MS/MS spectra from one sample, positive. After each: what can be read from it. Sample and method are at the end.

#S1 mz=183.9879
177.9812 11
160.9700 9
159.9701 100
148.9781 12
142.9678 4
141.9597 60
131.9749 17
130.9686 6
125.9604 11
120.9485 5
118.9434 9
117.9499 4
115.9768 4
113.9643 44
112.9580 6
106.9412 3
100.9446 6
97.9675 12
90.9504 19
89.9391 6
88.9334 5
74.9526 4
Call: Likely inorganic or metal-containing ion. Estimated probability 0.80. tR 768 s.

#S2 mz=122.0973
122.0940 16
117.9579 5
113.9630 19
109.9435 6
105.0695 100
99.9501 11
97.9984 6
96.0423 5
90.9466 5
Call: Composition C8H12N+; not identified further. This scan alone may not settle the call. Estimated probability 0.96. tR 769 s.
Annotated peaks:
  m/z 105.0695 C8H9+ (loss of NH3)

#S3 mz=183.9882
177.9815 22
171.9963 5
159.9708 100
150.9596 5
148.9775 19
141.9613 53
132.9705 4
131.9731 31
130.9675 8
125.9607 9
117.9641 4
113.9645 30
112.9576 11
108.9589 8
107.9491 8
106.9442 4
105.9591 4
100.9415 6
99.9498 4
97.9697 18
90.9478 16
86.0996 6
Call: Likely inorganic or metal-containing ion. Estimated probability 0.80. tR 770 s.

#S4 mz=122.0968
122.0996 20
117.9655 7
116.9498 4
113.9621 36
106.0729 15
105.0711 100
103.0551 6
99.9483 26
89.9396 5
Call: Composition C8H12N+; not identified further. This scan alone may not settle the call. Estimated probability 0.96. tR 772 s.
Annotated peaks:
  m/z 105.0711 C8H9+ (loss of NH3)

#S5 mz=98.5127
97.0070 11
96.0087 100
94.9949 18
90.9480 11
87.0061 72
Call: No confident formula. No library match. tR 778 s.

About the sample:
Source given for the study: Escherichia coli
Instrument: maXis 4G
Preparation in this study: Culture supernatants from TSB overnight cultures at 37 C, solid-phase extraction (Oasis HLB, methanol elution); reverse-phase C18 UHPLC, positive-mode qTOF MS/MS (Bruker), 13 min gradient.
Medium: tryptic soy broth
Extract: solid-phase extraction, methanol eluate
Material: culture supernatant
Study: AMG Bloom Attack
Repository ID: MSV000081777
